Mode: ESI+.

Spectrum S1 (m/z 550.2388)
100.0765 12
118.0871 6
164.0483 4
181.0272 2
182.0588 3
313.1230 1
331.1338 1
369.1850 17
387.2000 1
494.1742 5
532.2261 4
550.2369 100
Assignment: Precursor loses C4H8 to 494.1742. Fragments with one fitting formula: 118.0871 C5H12NO2+, 100.0765 C5H10NO+. RT = 0.2 min

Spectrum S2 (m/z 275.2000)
105.0339 1 C7H5O+
116.9684 1
128.9544 1
135.0816 1 C9H11O+
147.1183 1 C11H15+
163.1129 1 C11H15O+
177.1284 2 C12H17O+ (C6H10O lost)
179.1444 2 C12H19O+ (C6H8O lost)
187.1127 1 C13H15O+ (C5H12O lost)
229.1961 1 C17H25+ (CH2O2 lost)
239.1811 2 C18H23+ (2 H2O lost)
247.2074 3 C17H27O+ (CO lost)
257.1920 14 C18H25O+ (H2O lost)
275.2027 100 C18H27O2+ (precursor)
Assignment: Tentative composition C18H27O2+. Confidence 0.80. RT = 0.7 min.
Possible structures for C18H26O2 [M+H]+ (probability): Nandrolone, CC12CCC3C4CCC(=O)C=C4CCC3C1CCC2O 0.10; CC12CCC3C4=CC(=O)CCC4CCC3C1CCC2O 0.07; something else 0.83

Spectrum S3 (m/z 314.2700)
107.1170 15
111.0954 14
119.9120 13
128.9534 18
141.1289 25 C9H17O+
146.0604 17
155.1437 19 C10H19O+
181.1609 29 C12H21O+
202.9236 31
243.2139 33
255.8912 56
261.2228 84 C18H29O+ (2 H2O + NH3 lost)
273.9026 32
279.2339 100 C18H31O2+ (H2O + NH3 lost)
296.2598 48 C18H34NO2+ (H2O lost)
305.0344 14
Assignment: Tentative composition C18H36NO3+. Confidence 0.67. RT = 1.0 min

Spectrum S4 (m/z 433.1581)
98.9850 23 H4O4P+
117.0109 28
147.0217 10 C5H8O3P+
165.0323 6 C5H10O4P+
175.0164 3 C6H8O4P+
208.9549 2
210.9514 5
241.0637 2 C11H14O4P+
244.9998 2 C5H11O7P2+
321.0308 19 C11H15O7P2+
347.0829 5 C14H21O6P2+ (C5H10O lost)
377.0942 45 C15H23O7P2+ (C4H8 lost)
433.1573 100 C19H31O7P2+ (precursor)
Assignment: Tentative composition C19H31O7P2+. Confidence 0.54. RT = 1.6 min.
Possible structures for C19H30O7P2 [M+H]+ (probability): CC(C)(C)c1ccc(OP2(=O)OCC3(COP(=O)(O)C3)CO2)c(C(C)(C)C)c1 (in silico) 0.16; something else 0.84

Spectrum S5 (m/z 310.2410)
95.0865 15 C7H11+
95.0972 5
99.0814 23 C6H11O+
107.0861 5 C8H11+
109.1022 19 C8H13+
121.1025 7 C9H13+
123.1178 9 C9H15+
127.1122 13 C8H15O+
134.0340 5
141.1281 13 C9H17O+
141.9828 5
163.1476 5
190.9432 5
256.0026 5
260.2400 7
261.2236 25
264.2322 7
265.8657 5
275.2028 18 C18H27O2+ (H2O + NH3 lost)
278.2499 100
289.2800 6
292.2292 91 C18H30NO2+ (H2O lost)
293.2133 84 C18H29O3+ (NH3 lost)
310.2395 40 C18H32NO3+ (precursor)
Assignment: Composition C18H32NO3+; not identified further. Confidence 0.98. RT = 1.6 min

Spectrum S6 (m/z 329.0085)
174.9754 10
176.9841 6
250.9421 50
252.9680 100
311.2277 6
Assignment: Reads as inorganic or metal-containing ion. Confidence 0.80. RT = 1.8 min

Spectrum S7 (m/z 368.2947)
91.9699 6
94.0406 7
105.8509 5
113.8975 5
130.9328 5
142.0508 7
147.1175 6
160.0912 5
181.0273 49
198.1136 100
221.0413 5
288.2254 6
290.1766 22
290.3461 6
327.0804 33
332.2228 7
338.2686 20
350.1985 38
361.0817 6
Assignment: Fragments with one fitting formula: 147.1175 C11H15+, 142.0508 C6H8NO3+, 94.0406 C4H4N3+. RT = 1.8 min

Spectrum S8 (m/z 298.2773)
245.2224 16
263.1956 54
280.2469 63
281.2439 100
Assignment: Tentative composition C18H36NO2+. This ion alone may not settle the call. Much of the strong signal is not assigned to this ion. RT = 1.9 min

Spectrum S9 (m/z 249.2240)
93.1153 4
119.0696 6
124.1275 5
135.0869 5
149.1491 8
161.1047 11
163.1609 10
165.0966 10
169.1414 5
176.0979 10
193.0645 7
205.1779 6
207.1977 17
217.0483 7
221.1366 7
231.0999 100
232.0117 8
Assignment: Tentative composition C17H29O+. This scan alone may not settle the call. Much of the strong signal is not assigned to this ion. RT = 1.9 min

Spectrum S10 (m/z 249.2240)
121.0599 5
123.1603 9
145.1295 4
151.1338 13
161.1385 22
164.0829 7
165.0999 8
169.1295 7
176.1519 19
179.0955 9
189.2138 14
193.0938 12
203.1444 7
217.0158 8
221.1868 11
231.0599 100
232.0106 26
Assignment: Tentative composition C17H29O+. This scan alone may not settle the call. Much of the strong signal is not assigned to this ion. RT = 1.9 min

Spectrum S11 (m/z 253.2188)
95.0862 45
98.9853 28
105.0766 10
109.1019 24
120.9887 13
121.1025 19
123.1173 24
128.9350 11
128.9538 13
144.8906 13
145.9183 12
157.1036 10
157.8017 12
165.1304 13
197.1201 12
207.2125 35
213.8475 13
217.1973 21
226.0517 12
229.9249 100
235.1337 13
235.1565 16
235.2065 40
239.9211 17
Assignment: Likely formula C16H28O2 ([M+H]+, ion C16H29O2+). RT = 2.1 min

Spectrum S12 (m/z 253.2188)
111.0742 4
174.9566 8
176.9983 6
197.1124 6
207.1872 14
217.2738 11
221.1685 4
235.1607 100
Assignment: Tentative composition C16H29O2+. This scan alone may not settle the call. Much of the strong signal is not assigned to this ion. RT = 2.1 min

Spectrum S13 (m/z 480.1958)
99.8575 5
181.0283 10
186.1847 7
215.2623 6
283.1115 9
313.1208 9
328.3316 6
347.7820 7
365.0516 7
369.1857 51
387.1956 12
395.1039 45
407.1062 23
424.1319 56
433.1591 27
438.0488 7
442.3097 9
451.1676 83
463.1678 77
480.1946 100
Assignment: Precursor loses NH3 to 463.1678, C4H8 to 424.1319. RT = 2.2 min

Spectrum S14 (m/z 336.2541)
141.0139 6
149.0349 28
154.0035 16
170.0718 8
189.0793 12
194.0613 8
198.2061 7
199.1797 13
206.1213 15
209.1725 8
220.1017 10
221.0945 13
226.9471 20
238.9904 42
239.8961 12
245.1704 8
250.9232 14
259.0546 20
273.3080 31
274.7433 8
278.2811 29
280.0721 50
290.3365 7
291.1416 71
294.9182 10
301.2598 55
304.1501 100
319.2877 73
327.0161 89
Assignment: Tentative composition C18H35NNaO3+. This ion alone may not settle the call. RT = 2.4 min

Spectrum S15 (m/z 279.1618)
90.9696 12
95.0864 72 C7H11+
99.8800 12
105.0710 15 C8H9+
107.0865 25 C8H11+
109.1022 63 C8H13+
119.0866 19 C9H11+
121.1020 34 C9H13+
123.1178 81 C9H15+
135.1179 42 C10H15+
137.1331 41 C10H17+
138.0402 13
139.1128 24 C9H15O+
147.1194 20
149.0238 30 C8H5O3+
149.1332 29 C11H17+
151.1496 22 C11H19+
163.1502 17 C12H19+
173.1326 23
177.1651 21 C13H21+
206.9939 15
211.8801 13
234.9497 12
244.2177 21
251.2279 24
261.1850 20
261.2235 100
262.2277 84
279.1599 90 C16H23O4+ (precursor)
Assignment: Likely formula C16H22O4 ([M+H]+, ion C16H23O4+). Likely class: Benzene and substituted derivatives. Confidence 0.80. RT = 2.4 min.
Possible structures for C16H22O4 [M+H]+ (probability): Dibutyl phthalate, CCCCOC(=O)c1ccccc1C(=O)OCCCC 0.14; Diisobutyl phthalate, CC(C)COC(=O)c1ccccc1C(=O)OCC(C)C 0.11; MEHP, CCCCC(CC)COC(=O)c1ccccc1C(=O)O 0.04; Octyl hydrogen phthalate, CCCCCCCCOC(=O)c1ccccc1C(=O)O 0.03; something else 0.68

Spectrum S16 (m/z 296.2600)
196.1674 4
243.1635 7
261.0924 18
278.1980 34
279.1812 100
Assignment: Composition C18H34NO2+; not identified further. This scan alone may not settle the call. Much of the strong signal is not assigned to this ion. RT = 2.5 min

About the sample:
Organism: Mus musculus
MS platform: LTQ Orbitrap Velos
Preparation in this study: Lipid extraction from about 2x10^5 dendritic cells; LC-MS in positive ion mode on an LTQ Orbitrap Velos.
Material: dendritic cells
Time: 12 h
Treatment: mock inoculum
Method: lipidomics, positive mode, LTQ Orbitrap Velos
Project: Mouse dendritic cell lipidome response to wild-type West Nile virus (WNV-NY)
